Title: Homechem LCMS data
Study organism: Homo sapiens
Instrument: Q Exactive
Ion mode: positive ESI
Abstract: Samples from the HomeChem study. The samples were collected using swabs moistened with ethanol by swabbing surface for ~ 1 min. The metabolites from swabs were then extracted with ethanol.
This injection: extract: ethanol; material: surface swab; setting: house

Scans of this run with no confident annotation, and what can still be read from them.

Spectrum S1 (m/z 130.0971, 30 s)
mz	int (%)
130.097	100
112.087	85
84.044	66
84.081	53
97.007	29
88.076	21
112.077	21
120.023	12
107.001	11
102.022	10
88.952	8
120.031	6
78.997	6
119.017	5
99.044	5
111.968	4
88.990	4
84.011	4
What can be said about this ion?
Ion C5H12N3O+, likely [M+H]+ of C5H11N3O; structure open. Confidence 0.76.
Peak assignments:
  84.044 C4H6NO+ (CH6N2 lost)
  88.076 C4H10NO+ (CH2N2 lost)
  112.087 C5H10N3+ (H2O lost)
  130.097 C5H12N3O+ precursor

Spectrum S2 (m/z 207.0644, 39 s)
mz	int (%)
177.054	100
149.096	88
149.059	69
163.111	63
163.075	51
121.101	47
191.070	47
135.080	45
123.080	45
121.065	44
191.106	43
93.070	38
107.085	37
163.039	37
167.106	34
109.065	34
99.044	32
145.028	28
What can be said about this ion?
Tentative composition C11H11O4+. A better scan would help confirm this. Confidence 0.67.
Peak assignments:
  93.070 C7H9+
  99.044 C5H7O2+
  107.085 C8H11+ (C3O4 lost)
  109.065 C7H9O+ (C4H2O3 lost)
  121.065 C8H9O+ (C3H2O3 lost)
  145.028 C9H5O2+ (C2H6O2 lost)
  149.059 C9H9O2+ (C2H2O2 lost)
  163.039 C9H7O3+ (C2H4O lost)
  163.075 C10H11O2+ (CO2 lost)
  177.054 C10H9O3+ (CH2O lost)

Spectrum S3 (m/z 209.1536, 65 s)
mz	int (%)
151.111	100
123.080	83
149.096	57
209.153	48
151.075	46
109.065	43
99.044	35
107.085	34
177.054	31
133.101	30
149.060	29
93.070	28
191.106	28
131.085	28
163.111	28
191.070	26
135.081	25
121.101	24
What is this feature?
Ion C13H21O2+, likely [M+H]+ of C13H20O2; structure open. Confidence 0.77.
Peak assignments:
  93.070 C7H9+
  99.044 C5H7O2+
  107.085 C8H11+
  109.065 C7H9O+
  121.101 C9H13+ (C4H8O2 lost)
  131.085 C10H11+ (C3H10O2 lost)
  133.101 C10H13+ (C3H8O2 lost)
  149.096 C10H13O+ (C3H8O lost)
  151.075 C9H11O2+ (C4H10 lost)
  151.111 C10H15O+ (C3H6O lost)
  163.111 C11H15O+ (C2H6O lost)
  209.153 C13H21O2+ precursor

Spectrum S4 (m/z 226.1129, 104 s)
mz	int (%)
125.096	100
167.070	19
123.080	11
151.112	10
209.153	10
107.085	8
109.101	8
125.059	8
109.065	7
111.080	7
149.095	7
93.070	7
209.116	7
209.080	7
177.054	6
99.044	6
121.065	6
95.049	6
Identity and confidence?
Fragments with one fitting formula: 151.112 C10H15O+.

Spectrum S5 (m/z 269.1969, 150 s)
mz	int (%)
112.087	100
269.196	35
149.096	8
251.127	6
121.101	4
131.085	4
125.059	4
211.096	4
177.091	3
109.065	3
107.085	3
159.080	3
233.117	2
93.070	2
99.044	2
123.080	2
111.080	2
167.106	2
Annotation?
Fragments with one fitting formula: 112.087 C5H10N3+. Formula candidates: C13H25N4O2+ (score 0.23, explains 71%).

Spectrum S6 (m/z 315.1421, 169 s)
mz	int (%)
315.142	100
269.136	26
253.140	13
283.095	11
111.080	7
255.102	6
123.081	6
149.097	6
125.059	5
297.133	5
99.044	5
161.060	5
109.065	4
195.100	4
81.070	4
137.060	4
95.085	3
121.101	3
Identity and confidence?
A weak lead: MG 10:1;O3, C13H24O7, [M+Na]+. Another ion of the same compound would help confirm this. Confidence 0.50.
Peak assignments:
  81.070 C6H9+
  95.085 C7H11+
  99.044 C5H7O2+
  109.065 C7H9O+
  111.080 C7H11O+
  121.101 C9H13+
  125.059 C7H9O2+
  137.060 C8H9O2+
  149.097 C10H13O+
  161.060 C10H9O2+
  195.100 C11H15O3+
  253.140 C12H22NaO4+ (CH2O3 lost)
  269.136 C12H22NaO5+ (CH2O2 lost)
  315.142 C13H24NaO7+ precursor

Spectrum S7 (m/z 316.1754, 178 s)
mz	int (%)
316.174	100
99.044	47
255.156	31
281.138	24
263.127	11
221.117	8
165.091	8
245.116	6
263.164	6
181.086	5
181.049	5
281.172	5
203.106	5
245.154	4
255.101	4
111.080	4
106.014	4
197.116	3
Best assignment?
Ion C15H26NO6+, likely [M+NH4]+ of C15H22O6; structure open. A better scan would help confirm this. Confidence 0.88.
Peak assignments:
  99.044 C5H7O2+
  111.080 C7H11O+
  165.091 C10H13O2+
  181.086 C10H13O3+
  203.106 C13H15O2+
  221.117 C13H17O3+ (C2H9NO3 lost)
  245.116 C15H17O3+ (H9NO3 lost)
  263.127 C15H19O4+ (2 H2O + NH3 lost)
  281.138 C15H21O5+ (H2O + NH3 lost)
  316.174 C15H26NO6+ precursor

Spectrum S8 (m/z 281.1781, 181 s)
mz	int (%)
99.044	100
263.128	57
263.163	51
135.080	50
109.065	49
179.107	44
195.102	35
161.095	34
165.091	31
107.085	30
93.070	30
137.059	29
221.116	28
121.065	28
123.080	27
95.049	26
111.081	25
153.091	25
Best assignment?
Tentative composition C12H26NO6+. The selected precursor is its M+1 isotope peak. Confidence 0.63.

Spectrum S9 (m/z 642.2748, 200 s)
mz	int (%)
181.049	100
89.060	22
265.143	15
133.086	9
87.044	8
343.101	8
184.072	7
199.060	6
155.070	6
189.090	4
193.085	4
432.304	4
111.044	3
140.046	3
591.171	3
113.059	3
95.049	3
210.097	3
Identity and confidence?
Tentatively COc1cc(C(=O)OCC2OC(OC3CC4(C)COC(C)(C3)C4(O)C=CC(C)=CC(=O)O)C(O)C(O)C2O)cc(OC)c1O or a related isomer (C30H40O14, [M+NH4]+). Confidence 0.53.
Peak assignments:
  87.044 C4H7O2+
  89.060 C4H9O2+
  133.086 C6H13O3+
  155.070 C8H11O3+
  181.049 C9H9O4+
  199.060 C9H11O5+
  265.143 C15H21O4+
  343.101 C15H19O9+
Chance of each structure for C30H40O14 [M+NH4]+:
  COc1cc(C(=O)OCC2OC(OC3CC4(C)COC(C)(C3)C4(O)C=CC(C)=CC(=O)O)C(O)C(O)C2O)cc(OC)c1O: 0.53
  something else: 0.47

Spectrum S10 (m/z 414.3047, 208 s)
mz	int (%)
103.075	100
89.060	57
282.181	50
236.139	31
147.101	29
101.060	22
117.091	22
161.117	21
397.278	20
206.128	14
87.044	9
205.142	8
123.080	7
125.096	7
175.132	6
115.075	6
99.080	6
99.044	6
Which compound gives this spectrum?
Ion C19H44NO8+, likely [M+NH4]+ of C19H40O8; structure open. Confidence 0.88.
Peak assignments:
  87.044 C4H7O2+
  89.060 C4H9O2+
  99.044 C5H7O2+
  99.080 C6H11O+
  101.060 C5H9O2+
  103.075 C5H11O2+
  115.075 C6H11O2+
  117.091 C6H13O2+
  147.101 C7H15O3+
  161.117 C8H17O3+
  175.132 C9H19O3+
  205.142 C10H21O4+
  397.278 C19H41O8+ (NH3 lost)

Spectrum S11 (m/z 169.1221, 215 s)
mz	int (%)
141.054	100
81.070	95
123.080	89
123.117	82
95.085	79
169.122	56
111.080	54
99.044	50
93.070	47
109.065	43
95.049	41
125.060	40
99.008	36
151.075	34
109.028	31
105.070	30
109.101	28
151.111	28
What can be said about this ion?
Ion C10H17O2+, likely [M+H]+ of C10H16O2; structure open. Confidence 0.76.
Peak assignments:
  81.070 C6H9+ (C4H8O2 lost)
  93.070 C7H9+ (C3H8O2 lost)
  95.049 C6H7O+ (C4H10O lost)
  95.085 C7H11+ (C3H6O2 lost)
  99.044 C5H7O2+ (C5H10 lost)
  105.070 C8H9+ (C2H8O2 lost)
  109.065 C7H9O+ (C3H8O lost)
  109.101 C8H13+ (C2H4O2 lost)
  111.080 C7H11O+ (C3H6O lost)
  123.117 C9H15+ (CH2O2 lost)
  125.060 C7H9O2+ (C3H8 lost)
  151.111 C10H15O+ (H2O lost)
  169.122 C10H17O2+ precursor

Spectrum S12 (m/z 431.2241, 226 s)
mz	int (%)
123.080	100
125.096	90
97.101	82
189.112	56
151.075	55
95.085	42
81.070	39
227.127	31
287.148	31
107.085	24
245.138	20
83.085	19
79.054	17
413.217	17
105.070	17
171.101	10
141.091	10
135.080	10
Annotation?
Tentative composition C21H35O9+.
Peak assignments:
  79.054 C6H7+
  81.070 C6H9+
  83.085 C6H11+
  95.085 C7H11+
  97.101 C7H13+
  105.070 C8H9+
  107.085 C8H11+
  141.091 C8H13O2+
  151.075 C9H11O2+
  171.101 C9H15O3+
  189.112 C9H17O4+
  227.127 C12H19O4+
  245.138 C12H21O5+
  287.148 C14H23O6+
  413.217 C21H33O8+ (H2O lost)

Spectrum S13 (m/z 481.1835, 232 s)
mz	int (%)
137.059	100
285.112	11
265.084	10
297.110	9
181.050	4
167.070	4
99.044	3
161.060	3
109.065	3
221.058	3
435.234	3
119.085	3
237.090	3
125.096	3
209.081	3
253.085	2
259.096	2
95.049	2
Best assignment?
Ion C27H29O8+, likely [M+H]+ of C27H28O8; structure open. Confidence 0.74.
Peak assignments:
  137.059 C8H9O2+
  265.084 C17H13O3+
  285.112 C17H17O4+

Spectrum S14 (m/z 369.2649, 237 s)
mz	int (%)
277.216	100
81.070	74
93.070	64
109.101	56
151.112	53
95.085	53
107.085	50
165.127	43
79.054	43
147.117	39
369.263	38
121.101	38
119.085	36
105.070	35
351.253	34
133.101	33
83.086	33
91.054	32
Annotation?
Tentative composition C21H37O5+. Confidence 0.80.
Peak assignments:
  79.054 C6H7+
  81.070 C6H9+
  83.086 C6H11+
  91.054 C7H7+
  93.070 C7H9+
  95.085 C7H11+
  105.070 C8H9+
  107.085 C8H11+
  109.101 C8H13+
  119.085 C9H11+
  121.101 C9H13+
  133.101 C10H13+
  147.117 C11H15+
  151.112 C10H15O+
  165.127 C11H17O+
  277.216 C18H29O2+ (C3H8O3 lost)
  351.253 C21H35O4+ (H2O lost)
  369.263 C21H37O5+ precursor

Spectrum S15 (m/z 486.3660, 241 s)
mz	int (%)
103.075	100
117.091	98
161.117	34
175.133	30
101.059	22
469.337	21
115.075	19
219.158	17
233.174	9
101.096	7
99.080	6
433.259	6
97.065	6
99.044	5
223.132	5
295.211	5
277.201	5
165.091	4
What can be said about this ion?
Fragments with one fitting formula: 161.117 C8H17O3+, 117.091 C6H13O2+, 115.075 C6H11O2+, 103.075 C5H11O2+, 101.096 C6H13O+, 101.059 C5H9O2+, 99.080 C6H11O+, 99.044 C5H7O2+, 97.065 C6H9O+. Formula candidates: C27H49N3NaO3+ (score 0.10, explains 97%).

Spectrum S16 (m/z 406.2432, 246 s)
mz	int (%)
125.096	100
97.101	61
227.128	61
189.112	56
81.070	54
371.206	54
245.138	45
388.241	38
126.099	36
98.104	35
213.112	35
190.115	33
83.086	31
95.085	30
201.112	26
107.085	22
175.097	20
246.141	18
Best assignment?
Mass differences fit H2O + NH3 to 371.206. Formula candidates: C19H36NO8+ (score 0.52, explains 77%). If right, neutral C19H32O8, [M+NH4]+. Under C19H36NO8+: peaks explained: 371.206 C19H31O7+, 245.138 C12H21O5+, 227.128 C12H19O4+, 213.112 C11H17O4+, 201.112 C10H17O4+, 189.112 C9H17O4+, 175.097 C8H15O4+, 107.085 C8H11+, 97.101 C7H13+, 95.085 C7H11+, 83.086 C6H11+, 81.070 C6H9+.

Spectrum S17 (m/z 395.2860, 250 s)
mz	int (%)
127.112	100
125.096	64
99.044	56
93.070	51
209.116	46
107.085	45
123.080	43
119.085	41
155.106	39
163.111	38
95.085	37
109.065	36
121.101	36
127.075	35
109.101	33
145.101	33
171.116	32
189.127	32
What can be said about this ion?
Fragments with one fitting formula: 171.116 C13H15+, 163.111 C11H15O+, 155.106 C9H15O2+, 145.101 C11H13+, 127.112 C8H15O+, 127.075 C7H11O2+, 121.101 C9H13+, 119.085 C9H11+, 109.101 C8H13+, 109.065 C7H9O+, 107.085 C8H11+, 99.044 C5H7O2+, 95.085 C7H11+, 93.070 C7H9+.

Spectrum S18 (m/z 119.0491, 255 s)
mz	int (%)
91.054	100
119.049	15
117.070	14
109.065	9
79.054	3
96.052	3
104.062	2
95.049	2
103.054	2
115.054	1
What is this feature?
Ion formula C8H7O+; adduct and structure open. Confidence 1.00.
Peak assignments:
  91.054 C7H7+ (CO lost)
  119.049 C8H7O+ precursor
Chance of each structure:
  Phenylacetic acid, O=C(O)Cc1ccccc1 as [M+H-H2O]+: 0.30
  4-ethenylidenecyclohexa-2,5-dien-1-one, C=C=C1C=CC(=O)C=C1 as [M+H]+: 0.04
  something else: 0.66

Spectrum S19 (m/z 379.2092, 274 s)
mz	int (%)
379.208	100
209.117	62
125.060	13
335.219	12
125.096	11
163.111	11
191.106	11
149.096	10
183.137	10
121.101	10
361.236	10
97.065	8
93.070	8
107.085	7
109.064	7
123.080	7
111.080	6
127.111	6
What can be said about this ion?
Tentative composition C19H32NaO6+. Another ion of the same compound would help confirm this. Confidence 0.51.
Peak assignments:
  93.070 C7H9+
  97.065 C6H9O+
  107.085 C8H11+
  109.064 C7H9O+
  111.080 C7H11O+
  121.101 C9H13+
  125.060 C7H9O2+
  127.111 C8H15O+
  149.096 C10H13O+
  163.111 C11H15O+
  183.137 C11H19O2+
  191.106 C12H15O2+
  209.117 C12H17O3+
  335.219 C18H32NaO4+ (CO2 lost)
  379.208 C19H32NaO6+ precursor

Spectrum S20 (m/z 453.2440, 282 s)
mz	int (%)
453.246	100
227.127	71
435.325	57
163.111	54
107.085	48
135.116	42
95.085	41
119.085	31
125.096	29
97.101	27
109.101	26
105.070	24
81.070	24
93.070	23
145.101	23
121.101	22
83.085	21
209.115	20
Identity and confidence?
Tentative composition C22H38NaO8+. Another ion of the same compound would help confirm this. Confidence 0.84.
Peak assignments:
  81.070 C6H9+
  83.085 C6H11+
  93.070 C7H9+
  95.085 C7H11+
  97.101 C7H13+
  105.070 C8H9+
  107.085 C8H11+
  109.101 C8H13+
  119.085 C9H11+
  121.101 C9H13+
  135.116 C10H15+
  145.101 C11H13+
  163.111 C11H15O+
  209.115 C10H18NaO3+
  227.127 C12H19O4+
  453.246 C22H38NaO8+ precursor

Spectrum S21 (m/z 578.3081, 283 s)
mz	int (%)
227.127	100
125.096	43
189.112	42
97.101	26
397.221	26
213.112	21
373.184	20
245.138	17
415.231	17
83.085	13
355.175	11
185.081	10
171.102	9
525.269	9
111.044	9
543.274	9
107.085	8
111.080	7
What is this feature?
Formula candidates: C27H49NO10P+ (score 0.79, explains 96%). Under C27H49NO10P+: main product ions: 397.221 C21H33O7+, 355.175 C18H27O7+, 245.138 C12H21O5+, 227.127 C12H19O4+, 213.112 C11H17O4+, 189.112 C9H17O4+, 185.081 C9H13O4+, 171.102 C9H15O3+, 111.080 C7H11O+, 111.044 C6H7O2+, 107.085 C8H11+, 97.101 C7H13+, 83.085 C6H11+.

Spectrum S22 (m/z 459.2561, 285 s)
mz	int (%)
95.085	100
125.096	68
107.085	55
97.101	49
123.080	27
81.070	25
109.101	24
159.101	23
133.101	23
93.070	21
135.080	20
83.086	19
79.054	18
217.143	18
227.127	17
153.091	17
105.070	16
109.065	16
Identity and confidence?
Tentative composition C23H39O9+. A better scan would help confirm this. Confidence 0.83.
Peak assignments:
  79.054 C6H7+
  81.070 C6H9+
  83.086 C6H11+
  93.070 C7H9+
  95.085 C7H11+
  97.101 C7H13+
  105.070 C8H9+
  107.085 C8H11+
  109.065 C7H9O+
  109.101 C8H13+
  133.101 C10H13+
  153.091 C9H13O2+
  159.101 C8H15O3+
  217.143 C11H21O4+
  227.127 C12H19O4+

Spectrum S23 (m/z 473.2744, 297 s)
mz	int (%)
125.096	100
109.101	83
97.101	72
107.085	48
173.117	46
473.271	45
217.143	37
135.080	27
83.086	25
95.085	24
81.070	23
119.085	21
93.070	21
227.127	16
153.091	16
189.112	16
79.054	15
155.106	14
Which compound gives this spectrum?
Formula candidates: C24H41O9+ (score 0.78, explains 100%). Under C24H41O9+: fragment formulas: 227.127 C12H19O4+, 217.143 C11H21O4+, 189.112 C9H17O4+, 173.117 C9H17O3+, 155.106 C9H15O2+, 153.091 C9H13O2+, 119.085 C9H11+, 109.101 C8H13+, 107.085 C8H11+, 97.101 C7H13+, 95.085 C7H11+, 93.070 C7H9+, 83.086 C6H11+, 81.070 C6H9+, 79.054 C6H7+.

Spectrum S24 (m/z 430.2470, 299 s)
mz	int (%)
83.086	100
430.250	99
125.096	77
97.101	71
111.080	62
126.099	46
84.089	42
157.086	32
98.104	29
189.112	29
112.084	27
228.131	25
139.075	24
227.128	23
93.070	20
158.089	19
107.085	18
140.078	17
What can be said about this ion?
Fragments with one fitting formula: 157.086 C8H13O3+, 111.080 C7H11O+, 107.085 C8H11+, 97.101 C7H13+, 93.070 C7H9+, 83.086 C6H11+.

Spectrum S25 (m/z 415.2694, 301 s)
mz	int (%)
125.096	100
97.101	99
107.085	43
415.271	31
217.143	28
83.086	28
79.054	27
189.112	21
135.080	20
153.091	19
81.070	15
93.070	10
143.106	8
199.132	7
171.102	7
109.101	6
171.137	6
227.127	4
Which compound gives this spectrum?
Tentative composition C22H39O7+. Another ion of the same compound would help confirm this. Confidence 0.68.
Peak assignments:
  79.054 C6H7+
  81.070 C6H9+
  83.086 C6H11+
  93.070 C7H9+
  97.101 C7H13+
  107.085 C8H11+
  109.101 C8H13+
  143.106 C8H15O2+
  153.091 C9H13O2+
  171.102 C9H15O3+
  171.137 C10H19O2+
  189.112 C9H17O4+
  199.132 C11H19O3+
  217.143 C11H21O4+
  415.271 C22H39O7+ precursor
